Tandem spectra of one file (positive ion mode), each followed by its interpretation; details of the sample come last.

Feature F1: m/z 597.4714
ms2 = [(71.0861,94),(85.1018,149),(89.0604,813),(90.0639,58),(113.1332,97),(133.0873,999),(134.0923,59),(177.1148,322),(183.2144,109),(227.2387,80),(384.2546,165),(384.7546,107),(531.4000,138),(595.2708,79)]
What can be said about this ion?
Fragments with one fitting formula: 113.1332 C8H17+, 89.0604 C4H9O2+, 85.1018 C6H13+, 71.0861 C5H11+. Retention time: 7.4 min.

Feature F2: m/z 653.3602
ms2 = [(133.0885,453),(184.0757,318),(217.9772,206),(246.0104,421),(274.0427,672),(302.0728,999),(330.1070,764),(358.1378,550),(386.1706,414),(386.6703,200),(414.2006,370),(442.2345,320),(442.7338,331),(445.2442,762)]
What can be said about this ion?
Not annotated. Retention time: 7.4 min.

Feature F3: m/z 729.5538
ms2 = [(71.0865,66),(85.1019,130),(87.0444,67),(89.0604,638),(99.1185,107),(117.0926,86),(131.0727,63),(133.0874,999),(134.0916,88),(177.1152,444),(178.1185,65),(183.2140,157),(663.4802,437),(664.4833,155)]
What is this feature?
Fragments with one fitting formula: 99.1185 C7H15+, 89.0604 C4H9O2+, 87.0444 C4H7O2+, 85.1019 C6H13+, 71.0865 C5H11+. Retention time: 7.3 min.

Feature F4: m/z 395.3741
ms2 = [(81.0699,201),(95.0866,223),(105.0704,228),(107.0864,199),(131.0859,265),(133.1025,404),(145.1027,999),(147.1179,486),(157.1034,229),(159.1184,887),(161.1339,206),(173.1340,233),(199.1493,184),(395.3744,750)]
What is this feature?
Fragments with one fitting formula: 107.0864 C8H11+, 95.0866 C7H11+. Retention time: 7.8 min.

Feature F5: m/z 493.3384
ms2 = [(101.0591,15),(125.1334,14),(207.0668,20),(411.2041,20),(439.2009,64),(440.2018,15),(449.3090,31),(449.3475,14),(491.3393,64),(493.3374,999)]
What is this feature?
Neutral losses: CO2 to 449.3475. Fragments with one fitting formula: 125.1334 C9H17+. Retention time: 8.0 min.

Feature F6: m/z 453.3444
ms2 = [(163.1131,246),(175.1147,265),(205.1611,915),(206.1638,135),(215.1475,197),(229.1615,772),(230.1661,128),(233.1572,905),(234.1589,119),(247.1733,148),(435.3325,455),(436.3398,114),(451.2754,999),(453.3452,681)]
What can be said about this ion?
Neutral losses: H2O to 435.3325. Retention time: 7.8 min.

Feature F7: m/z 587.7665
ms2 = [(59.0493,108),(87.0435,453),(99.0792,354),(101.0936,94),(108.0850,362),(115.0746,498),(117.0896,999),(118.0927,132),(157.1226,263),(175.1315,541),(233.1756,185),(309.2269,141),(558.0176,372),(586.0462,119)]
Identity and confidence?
Fragments with one fitting formula: 87.0435 C4H7O2+, 59.0493 C3H7O+. Retention time: 10.5 min.

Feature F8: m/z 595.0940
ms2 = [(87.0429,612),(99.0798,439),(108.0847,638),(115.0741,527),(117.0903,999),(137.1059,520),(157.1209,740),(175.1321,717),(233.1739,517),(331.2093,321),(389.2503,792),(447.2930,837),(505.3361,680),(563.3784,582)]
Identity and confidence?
Fragments with one fitting formula: 87.0429 C4H7O2+. Retention time: 10.6 min.

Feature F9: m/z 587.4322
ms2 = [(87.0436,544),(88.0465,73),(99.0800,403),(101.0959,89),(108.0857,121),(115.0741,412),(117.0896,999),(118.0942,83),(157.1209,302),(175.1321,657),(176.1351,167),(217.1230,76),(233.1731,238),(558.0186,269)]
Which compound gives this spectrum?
Tentative formulas, best first: C36H59O6+, score 0.31. Fragments with one fitting formula: 87.0436 C4H7O2+. Retention time: 10.5 min.

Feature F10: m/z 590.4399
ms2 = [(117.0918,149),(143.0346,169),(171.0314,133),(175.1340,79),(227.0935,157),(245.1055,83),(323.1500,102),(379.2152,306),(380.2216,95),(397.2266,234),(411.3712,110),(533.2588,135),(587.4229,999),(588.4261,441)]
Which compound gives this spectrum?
Tentative formulas, best first: C35H60NO6+, score 0.19. Retention time: 8.3 min.

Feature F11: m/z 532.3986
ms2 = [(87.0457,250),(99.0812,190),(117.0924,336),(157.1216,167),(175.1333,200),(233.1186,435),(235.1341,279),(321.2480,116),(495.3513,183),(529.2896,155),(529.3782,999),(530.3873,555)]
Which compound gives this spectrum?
Tentative formulas, best first: C32H54NO5+, score 0.27. Fragments with one fitting formula: 87.0457 C4H7O2+. Retention time: 7.9 min.

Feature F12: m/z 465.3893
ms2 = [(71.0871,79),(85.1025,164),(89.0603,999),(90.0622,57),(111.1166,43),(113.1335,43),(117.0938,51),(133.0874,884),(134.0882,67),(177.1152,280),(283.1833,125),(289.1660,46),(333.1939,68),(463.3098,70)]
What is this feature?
Fragments with one fitting formula: 89.0603 C4H9O2+, 85.1025 C6H13+, 71.0871 C5H11+. Retention time: 7.3 min.

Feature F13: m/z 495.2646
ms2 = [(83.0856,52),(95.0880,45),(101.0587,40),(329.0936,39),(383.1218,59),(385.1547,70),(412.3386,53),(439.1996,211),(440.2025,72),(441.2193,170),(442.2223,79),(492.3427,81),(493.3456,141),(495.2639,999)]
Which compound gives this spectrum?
Neutral losses: C4H8 to 439.1996. Fragments with one fitting formula: 83.0856 C6H11+. Retention time: 8.0 min.

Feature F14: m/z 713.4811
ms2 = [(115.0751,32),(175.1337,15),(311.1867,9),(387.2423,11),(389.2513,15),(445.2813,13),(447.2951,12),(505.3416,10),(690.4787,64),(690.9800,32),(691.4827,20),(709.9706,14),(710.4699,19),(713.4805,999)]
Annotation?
Unassigned. Retention time: 9.3 min.

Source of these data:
Source: Homo sapiens
Instrument: maXis
Study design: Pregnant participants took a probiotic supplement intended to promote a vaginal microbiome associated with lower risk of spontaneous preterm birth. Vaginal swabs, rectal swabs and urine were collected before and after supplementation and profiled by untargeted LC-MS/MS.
Material: rectal swab
Clinical group: pregnant
Method: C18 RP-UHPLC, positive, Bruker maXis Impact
Treatment: after probiotic supplement
Dataset: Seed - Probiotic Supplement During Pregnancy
